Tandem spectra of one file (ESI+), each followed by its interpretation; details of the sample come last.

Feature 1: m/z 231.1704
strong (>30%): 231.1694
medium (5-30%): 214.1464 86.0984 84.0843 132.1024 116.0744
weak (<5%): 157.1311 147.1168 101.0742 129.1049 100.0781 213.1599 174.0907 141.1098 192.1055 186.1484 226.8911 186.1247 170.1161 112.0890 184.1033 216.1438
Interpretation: Mass differences fit H2O to 213.1599. Small ions: 132.1024 C6H14NO2+. Formula: undetermined. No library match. It comes off at 130 s.

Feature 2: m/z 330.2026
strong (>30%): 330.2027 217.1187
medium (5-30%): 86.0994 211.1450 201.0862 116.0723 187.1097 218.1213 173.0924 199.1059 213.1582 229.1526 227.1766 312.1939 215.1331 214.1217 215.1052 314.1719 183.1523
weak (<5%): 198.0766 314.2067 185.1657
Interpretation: [M+H]+ of C15H27N3O5; a weak lead is Ile-Thr-Pro, CCC(C)C(N)C(=O)NC(C(=O)N1CCCC1C(=O)O)C(C)O or something close to it. A better scan would help confirm this. It comes off at 124 s.
Possible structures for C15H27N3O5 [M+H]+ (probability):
Thr-Ile-Pro, CCC(C)C(NC(=O)C(N)C(C)O)C(=O)N1CCCC1C(=O)O, p=7%
Thr-Leu-Pro, CC(C)CC(NC(=O)C(N)C(C)O)C(=O)N1CCCC1C(=O)O, p=5%
Ile-Thr-Pro, CCC(C)C(N)C(=O)NC(C(=O)N1CCCC1C(=O)O)C(C)O, p=4%
Leu-Thr-Pro, CC(C)CC(N)C(=O)NC(C(=O)N1CCCC1C(=O)O)C(C)O, p=3%
other, p=81%
Peak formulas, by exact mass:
m/z 330.2027 C15H28N3O5+ precursor
m/z 314.1719 C14H24N3O5+ (loss of CH4)
m/z 312.1939 C15H26N3O4+ (loss of H2O)
m/z 227.1766 C12H23N2O2+
m/z 217.1187 C9H17N2O4+
m/z 211.1450 C11H19N2O2+
m/z 198.0766 C9H12NO4+
m/z 185.1657 C10H21N2O+
m/z 173.0924 C7H13N2O3+

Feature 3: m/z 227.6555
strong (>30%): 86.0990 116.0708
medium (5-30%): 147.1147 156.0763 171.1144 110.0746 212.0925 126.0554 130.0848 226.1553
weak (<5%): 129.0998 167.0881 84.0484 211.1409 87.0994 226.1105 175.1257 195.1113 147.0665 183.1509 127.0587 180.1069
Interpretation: Formula: undetermined. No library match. It comes off at 129 s.

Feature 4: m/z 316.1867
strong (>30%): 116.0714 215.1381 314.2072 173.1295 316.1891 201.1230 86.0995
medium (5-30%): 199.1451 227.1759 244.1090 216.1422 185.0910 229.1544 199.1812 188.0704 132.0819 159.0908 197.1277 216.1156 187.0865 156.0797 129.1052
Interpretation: Composition C14H26N3O5+; not identified further. A better scan would help confirm this. It comes off at 131 s.

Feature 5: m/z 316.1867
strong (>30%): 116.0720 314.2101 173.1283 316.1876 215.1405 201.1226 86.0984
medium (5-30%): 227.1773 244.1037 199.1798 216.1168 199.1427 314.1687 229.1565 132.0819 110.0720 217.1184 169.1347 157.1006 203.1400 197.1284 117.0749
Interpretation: C14H26N3O5+; most likely C14H25N3O5 as [M+H]+. No structure assigned. It comes off at 132 s.

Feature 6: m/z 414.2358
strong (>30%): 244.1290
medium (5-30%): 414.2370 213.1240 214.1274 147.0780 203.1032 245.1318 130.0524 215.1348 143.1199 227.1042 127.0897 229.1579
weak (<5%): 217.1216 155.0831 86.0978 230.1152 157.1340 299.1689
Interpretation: Composition C18H32N5O6+; not identified further. A better scan would help confirm this. It comes off at 125 s.

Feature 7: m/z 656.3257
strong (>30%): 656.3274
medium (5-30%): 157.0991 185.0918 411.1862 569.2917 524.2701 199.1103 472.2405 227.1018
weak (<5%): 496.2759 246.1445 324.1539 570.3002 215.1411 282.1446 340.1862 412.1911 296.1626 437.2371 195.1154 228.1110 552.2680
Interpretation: Composition C28H46N7O11+; not identified further. Class: Polypeptides. It comes off at 132 s.
Peak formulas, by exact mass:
m/z 656.3274 C28H46N7O11+ precursor
m/z 552.2680 C25H38N5O9+
m/z 524.2701 C19H38N7O10+
m/z 437.2371 C16H33N6O8+
m/z 324.1539 C10H22N5O7+
m/z 228.1110 C8H14N5O3+
m/z 199.1103 C12H13N3+•
m/z 185.0918 C6H11N5O2+•

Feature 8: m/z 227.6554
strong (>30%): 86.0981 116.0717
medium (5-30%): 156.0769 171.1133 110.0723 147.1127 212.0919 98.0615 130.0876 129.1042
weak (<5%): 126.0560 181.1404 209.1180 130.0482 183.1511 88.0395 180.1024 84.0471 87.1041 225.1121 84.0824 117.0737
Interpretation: Formula: undetermined. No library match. It comes off at 128 s.

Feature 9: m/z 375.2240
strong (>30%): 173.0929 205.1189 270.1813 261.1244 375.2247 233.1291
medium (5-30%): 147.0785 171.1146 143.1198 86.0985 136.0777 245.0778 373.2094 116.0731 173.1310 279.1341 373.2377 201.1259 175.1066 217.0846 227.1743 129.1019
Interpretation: Tentative composition C16H31N4O6+. Another ion of the same compound would help confirm this. It comes off at 125 s.
Peak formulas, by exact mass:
m/z 375.2247 C16H31N4O6+ precursor
m/z 279.1341 C14H19N2O4+ (loss of C2H12N2O2)
m/z 270.1813 C13H24N3O3+
m/z 261.1244 C14H17N2O3+
m/z 245.0778 C9H13N2O6+
m/z 233.1291 C13H17N2O2+
m/z 205.1189 C8H17N2O4+
m/z 173.0929 C7H13N2O3+
m/z 171.1146 C8H15N2O2+
m/z 129.1019 C6H13N2O+

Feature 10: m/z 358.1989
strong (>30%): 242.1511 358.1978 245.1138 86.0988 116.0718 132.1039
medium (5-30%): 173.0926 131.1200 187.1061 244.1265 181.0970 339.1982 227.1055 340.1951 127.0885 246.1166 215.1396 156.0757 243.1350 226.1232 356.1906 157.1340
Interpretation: Tentative composition C16H28N3O6+. A better scan would help confirm this. It comes off at 124 s.
Possible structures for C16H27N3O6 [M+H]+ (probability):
Pro-Glu-Ile, CCC(C)C(NC(=O)C(CCC(=O)O)NC(=O)C1CCCN1)C(=O)O, p=13%
other, p=87%
Peak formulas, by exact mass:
m/z 358.1978 C16H28N3O6+ precursor
m/z 245.1138 C10H17N2O5+
m/z 243.1350 C11H19N2O4+
m/z 242.1511 C11H20N3O3+
m/z 227.1055 C13H13N3O+•
m/z 226.1232 C15H16NO+
m/z 215.1396 C10H19N2O3+
m/z 181.0970 C9H13N2O2+
m/z 173.0926 C7H13N2O3+
m/z 157.1340 C8H17N2O+
m/z 116.0718 C5H10NO2+

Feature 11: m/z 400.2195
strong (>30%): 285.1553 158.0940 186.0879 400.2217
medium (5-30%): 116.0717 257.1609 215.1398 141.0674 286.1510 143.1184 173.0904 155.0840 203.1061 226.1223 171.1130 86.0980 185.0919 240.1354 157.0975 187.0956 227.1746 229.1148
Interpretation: Small ions: 143.1184 C7H15N2O+, 116.0717 C5H10NO2+. Formula: undetermined. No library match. It comes off at 123 s.

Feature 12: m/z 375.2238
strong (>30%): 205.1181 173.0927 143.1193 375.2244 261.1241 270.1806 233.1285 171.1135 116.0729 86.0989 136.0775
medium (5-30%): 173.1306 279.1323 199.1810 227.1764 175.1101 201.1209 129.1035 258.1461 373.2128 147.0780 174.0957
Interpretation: Tentative composition C16H31N4O6+. It comes off at 127 s.
Peak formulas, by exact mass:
m/z 375.2244 C16H31N4O6+ precursor
m/z 279.1323 C9H19N4O6+ (loss of C7H12)
m/z 261.1241 C14H17N2O3+
m/z 258.1461 C11H20N3O4+
m/z 233.1285 C13H17N2O2+
m/z 227.1764 C12H23N2O2+
m/z 199.1810 C11H23N2O+
m/z 173.0927 C7H13N2O3+
m/z 171.1135 C8H15N2O2+
m/z 147.0780 C5H11N2O3+
m/z 143.1193 C7H15N2O+
m/z 129.1035 C6H13N2O+

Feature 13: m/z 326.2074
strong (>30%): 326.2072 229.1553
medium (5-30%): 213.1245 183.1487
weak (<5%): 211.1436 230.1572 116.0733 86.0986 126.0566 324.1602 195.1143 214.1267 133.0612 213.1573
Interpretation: C16H28N3O4+; most likely C16H27N3O4 as [M+H]+. No structure assigned. A better scan would help confirm this. It comes off at 132 s.
Possible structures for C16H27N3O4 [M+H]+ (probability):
Pro-Pro-Ile, CCC(C)C(NC(=O)C1CCCN1C(=O)C1CCCN1)C(=O)O, p=8%
Pro-Ile-Pro, CCC(C)C(NC(=O)C1CCCN1)C(=O)N1CCCC1C(=O)O, p=3%
other, p=89%
Peak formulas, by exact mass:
m/z 326.2072 C16H28N3O4+ precursor
m/z 229.1553 C11H21N2O3+ (loss of C5H7NO)
m/z 213.1245 C10H17N2O3+
m/z 195.1143 C10H15N2O2+
m/z 133.0612 C4H9N2O3+

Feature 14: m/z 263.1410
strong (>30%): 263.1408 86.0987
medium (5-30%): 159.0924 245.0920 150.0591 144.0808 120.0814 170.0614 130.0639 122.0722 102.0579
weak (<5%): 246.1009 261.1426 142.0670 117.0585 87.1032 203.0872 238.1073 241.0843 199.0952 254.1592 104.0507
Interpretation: Small ions: 159.0924 C10H11N2+, 144.0808 C10H10N+, 120.0814 C8H10N+, 104.0507 C7H6N+. Formula: undetermined. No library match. It comes off at 127 s.

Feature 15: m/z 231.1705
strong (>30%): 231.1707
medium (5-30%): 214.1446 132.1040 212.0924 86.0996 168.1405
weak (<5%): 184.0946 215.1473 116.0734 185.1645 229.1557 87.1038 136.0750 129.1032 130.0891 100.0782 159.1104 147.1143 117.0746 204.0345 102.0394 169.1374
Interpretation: Composition C11H23N2O3+; not identified further. A better scan would help confirm this. It comes off at 128 s.

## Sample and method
Sample origin: Mus musculus
Mass spectrometer: maXis
Study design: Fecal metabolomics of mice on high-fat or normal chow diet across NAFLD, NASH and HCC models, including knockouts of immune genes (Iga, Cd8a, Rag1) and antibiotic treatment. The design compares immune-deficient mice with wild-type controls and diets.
Time: 11 months
Health: SI, NASH, obese, CD8KO
Genotype: Cd8a knockout
Antibiotics: none
Method: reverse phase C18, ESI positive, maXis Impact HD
Treatment: high-fat diet
Strain: C57Bl/6
Material: feces
Extract: ethanol-water (9:1)
Title: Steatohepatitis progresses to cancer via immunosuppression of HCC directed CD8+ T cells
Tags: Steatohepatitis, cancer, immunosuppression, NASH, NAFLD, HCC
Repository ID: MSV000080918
